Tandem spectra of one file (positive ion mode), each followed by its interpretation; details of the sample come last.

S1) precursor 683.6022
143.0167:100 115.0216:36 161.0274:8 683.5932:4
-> Ion formula probably C42H83O4S+. Confidence 0.76. Eluted at 27.2 min.
Fragment ions: m/z 115.0216 C5H7OS+; m/z 143.0167 C6H7O2S+; m/z 161.0274 C6H9O3S+

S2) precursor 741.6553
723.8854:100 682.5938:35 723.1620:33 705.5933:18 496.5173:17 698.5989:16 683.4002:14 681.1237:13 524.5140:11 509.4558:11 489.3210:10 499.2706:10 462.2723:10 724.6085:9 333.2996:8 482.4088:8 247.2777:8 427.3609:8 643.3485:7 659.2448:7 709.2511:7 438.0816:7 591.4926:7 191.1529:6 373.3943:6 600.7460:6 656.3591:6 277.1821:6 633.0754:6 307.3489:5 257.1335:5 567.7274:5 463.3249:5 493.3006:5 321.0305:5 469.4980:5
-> Ion formula probably C44H89N2O4S+. Another ion of the same compound would help confirm this. Eluted at 27.2 min.

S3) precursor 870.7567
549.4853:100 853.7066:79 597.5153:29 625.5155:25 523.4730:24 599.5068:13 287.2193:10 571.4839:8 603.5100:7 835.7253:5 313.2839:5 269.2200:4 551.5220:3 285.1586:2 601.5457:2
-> Composition C55H100NO6+; not identified further. Eluted at 27.3 min.

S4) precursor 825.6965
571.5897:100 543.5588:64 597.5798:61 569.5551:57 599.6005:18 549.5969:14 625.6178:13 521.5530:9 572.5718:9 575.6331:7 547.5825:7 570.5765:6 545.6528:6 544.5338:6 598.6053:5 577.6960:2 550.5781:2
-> Composition C51H94NaO6+; not identified further. A better scan would help confirm this. Eluted at 27.3 min.

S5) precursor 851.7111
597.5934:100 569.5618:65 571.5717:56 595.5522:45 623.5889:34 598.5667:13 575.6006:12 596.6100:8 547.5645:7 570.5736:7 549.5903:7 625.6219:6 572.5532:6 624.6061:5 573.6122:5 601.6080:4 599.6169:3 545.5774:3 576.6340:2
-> Composition C53H96NaO6+; not identified further. A better scan would help confirm this. Eluted at 27.4 min.

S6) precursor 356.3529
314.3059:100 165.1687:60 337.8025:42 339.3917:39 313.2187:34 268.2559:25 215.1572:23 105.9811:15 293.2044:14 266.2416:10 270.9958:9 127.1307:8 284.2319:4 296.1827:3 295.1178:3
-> Composition C22H46NO2+; not identified further. Much of the strong signal is not assigned to this ion. Eluted at 27.4 min.

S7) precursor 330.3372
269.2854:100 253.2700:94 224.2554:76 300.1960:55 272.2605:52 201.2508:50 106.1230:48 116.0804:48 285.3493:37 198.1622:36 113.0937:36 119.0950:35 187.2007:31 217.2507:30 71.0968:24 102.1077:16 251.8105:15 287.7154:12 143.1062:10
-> Composition C20H44NO2+; not identified further. Much of the strong signal is not assigned to this ion. Eluted at 27.5 min.

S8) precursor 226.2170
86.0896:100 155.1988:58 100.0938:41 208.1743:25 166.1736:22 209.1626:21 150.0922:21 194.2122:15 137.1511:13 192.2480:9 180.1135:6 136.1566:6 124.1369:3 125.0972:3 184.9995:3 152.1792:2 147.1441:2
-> Ion formula probably C14H28NO+. A better scan would help confirm this. Much of the strong signal is not assigned to this ion. Eluted at 27.5 min.

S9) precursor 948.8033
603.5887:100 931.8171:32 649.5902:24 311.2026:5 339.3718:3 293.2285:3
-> Likely formula C61H102O6 ([M+NH4]+, ion C61H106NO6+). Confidence 0.82. Eluted at 27.5 min.
Fragment ions: m/z 311.2026 C21H27O2+; m/z 603.5887 C44H75+

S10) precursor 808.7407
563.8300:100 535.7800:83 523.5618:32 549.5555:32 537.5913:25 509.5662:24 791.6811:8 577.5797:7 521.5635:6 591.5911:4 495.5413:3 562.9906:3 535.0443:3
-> Ion formula probably C50H98NO6+. Much of the strong signal is not assigned to this ion. Eluted at 27.6 min.

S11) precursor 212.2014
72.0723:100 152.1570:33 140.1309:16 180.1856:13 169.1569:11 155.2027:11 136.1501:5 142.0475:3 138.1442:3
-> Ion formula probably C13H26NO+. Much of the strong signal is not assigned to this ion. Eluted at 27.6 min.

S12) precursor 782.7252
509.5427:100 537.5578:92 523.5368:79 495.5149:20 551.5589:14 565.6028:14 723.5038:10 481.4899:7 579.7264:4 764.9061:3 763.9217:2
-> Ion formula probably C48H96NO6+. Eluted at 27.6 min.

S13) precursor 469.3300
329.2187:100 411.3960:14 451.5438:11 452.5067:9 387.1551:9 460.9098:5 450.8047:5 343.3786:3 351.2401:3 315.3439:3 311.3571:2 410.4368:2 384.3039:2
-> Ion formula probably C28H46NaO4+. A better scan would help confirm this. Much of the strong signal is not assigned to this ion. Eluted at 27.6 min.

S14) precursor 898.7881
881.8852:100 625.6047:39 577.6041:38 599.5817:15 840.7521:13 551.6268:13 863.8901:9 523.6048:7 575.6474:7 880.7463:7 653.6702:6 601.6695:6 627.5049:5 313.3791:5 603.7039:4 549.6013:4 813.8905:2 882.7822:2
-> Ion formula probably C57H104NO6+. Eluted at 27.7 min.

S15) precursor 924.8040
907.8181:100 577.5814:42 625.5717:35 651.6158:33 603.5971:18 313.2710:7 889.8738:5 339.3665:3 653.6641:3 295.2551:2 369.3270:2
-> Composition C59H106NO6+; not identified further. A better scan would help confirm this. Eluted at 27.7 min.

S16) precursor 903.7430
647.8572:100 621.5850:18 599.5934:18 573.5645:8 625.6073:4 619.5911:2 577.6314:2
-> Composition C57H100NaO6+; not identified further. A better scan would help confirm this. Eluted at 27.7 min.

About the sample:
Source: Homo sapiens
Mass spectrometer: LTQ Orbitrap Velos
Run details: time: 48 h; treatment: viral protein S plasmid; material: cells; strain: HEK293T
Project: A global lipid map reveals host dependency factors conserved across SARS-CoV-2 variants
Keywords: SARS-CoV-2, coronavirus, COVID-19, lipidomics, triacylglycerol, lipid droplets
Accession: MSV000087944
